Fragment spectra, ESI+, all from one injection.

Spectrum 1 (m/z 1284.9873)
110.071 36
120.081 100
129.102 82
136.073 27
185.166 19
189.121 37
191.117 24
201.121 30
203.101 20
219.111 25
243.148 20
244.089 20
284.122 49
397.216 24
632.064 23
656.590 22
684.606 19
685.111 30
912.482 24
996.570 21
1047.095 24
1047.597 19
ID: No annotation. Observed at 6.7 min.

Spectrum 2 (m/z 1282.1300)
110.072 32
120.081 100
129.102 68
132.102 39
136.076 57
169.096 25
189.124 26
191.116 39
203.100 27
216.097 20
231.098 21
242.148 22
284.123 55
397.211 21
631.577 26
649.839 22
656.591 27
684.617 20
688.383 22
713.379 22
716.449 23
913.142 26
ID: No confident match or formula. Observed at 6.7 min.

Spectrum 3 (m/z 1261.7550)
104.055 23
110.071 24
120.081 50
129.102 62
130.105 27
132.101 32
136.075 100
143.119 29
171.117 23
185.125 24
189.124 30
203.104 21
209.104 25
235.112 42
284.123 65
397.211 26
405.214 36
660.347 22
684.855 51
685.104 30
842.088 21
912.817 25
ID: By mass alone: 171.117 C13H15+, 143.119 C7H15N2O+. Observed at 6.8 min.

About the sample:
Organism or sample type: Homo sapiens
Mass spectrometer: maXis
Material: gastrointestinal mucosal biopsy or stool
Method: aqueous extract, maXis
Dataset: Human dataset
